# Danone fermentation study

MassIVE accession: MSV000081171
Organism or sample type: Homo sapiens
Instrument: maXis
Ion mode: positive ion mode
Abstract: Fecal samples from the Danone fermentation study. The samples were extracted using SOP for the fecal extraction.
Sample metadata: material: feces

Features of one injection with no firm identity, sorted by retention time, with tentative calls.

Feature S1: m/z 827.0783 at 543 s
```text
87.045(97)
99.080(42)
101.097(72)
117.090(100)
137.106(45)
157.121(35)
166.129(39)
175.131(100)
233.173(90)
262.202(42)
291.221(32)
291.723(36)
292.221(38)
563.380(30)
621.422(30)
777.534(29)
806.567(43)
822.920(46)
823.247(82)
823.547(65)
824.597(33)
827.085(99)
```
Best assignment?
Low-mass fragments fit 137.106 C8H13N2+, 101.097 C6H13O+.

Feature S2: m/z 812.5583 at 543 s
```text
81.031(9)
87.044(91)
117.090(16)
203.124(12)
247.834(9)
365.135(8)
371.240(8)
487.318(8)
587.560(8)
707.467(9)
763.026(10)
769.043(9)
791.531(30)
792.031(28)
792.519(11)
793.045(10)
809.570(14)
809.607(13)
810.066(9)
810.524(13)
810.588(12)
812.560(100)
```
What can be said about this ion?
Low-mass fragments fit 87.044 C4H7O2+.

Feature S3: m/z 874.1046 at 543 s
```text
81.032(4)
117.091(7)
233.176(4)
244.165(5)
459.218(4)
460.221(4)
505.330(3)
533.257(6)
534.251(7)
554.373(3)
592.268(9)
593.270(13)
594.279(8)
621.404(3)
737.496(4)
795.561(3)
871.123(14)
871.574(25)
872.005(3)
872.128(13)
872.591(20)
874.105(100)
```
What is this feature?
Not annotated.

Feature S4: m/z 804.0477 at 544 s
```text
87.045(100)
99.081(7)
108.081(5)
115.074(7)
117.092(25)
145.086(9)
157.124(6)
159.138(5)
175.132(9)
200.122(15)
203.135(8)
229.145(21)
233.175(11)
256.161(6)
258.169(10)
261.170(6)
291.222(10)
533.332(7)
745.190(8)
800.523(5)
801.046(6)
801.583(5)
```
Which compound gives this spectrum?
Low-mass fragments fit 159.138 C9H19O2+, 145.086 C7H13O3+, 99.081 C6H11O+, 87.045 C4H7O2+.

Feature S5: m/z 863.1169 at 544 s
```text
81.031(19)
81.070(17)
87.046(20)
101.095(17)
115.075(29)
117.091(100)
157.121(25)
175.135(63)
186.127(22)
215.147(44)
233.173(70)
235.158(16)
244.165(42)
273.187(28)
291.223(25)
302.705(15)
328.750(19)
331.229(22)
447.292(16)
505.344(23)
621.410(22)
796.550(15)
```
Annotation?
Low-mass fragments fit 117.091 C6H13O2+, 81.070 C6H9+.

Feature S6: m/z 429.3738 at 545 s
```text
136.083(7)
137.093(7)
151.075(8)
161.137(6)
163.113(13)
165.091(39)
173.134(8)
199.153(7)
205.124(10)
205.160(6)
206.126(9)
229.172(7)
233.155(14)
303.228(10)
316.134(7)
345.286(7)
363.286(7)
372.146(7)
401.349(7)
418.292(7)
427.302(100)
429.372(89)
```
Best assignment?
Ion formula C29H49O2+; adduct and structure open. A better scan would help confirm this.

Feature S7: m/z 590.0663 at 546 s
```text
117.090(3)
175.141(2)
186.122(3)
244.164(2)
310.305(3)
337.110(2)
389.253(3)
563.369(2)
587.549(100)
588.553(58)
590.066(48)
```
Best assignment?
Likely inorganic or metal-containing ion. A better scan would help confirm this.

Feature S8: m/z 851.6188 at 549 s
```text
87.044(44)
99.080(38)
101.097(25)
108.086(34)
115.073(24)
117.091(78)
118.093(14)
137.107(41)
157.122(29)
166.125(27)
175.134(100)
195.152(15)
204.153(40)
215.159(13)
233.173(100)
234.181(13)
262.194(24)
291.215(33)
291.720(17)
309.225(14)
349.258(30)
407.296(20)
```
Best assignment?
Low-mass fragments fit 137.107 C8H13N2+, 117.091 C6H13O2+, 101.097 C6H13O+, 87.044 C4H7O2+.
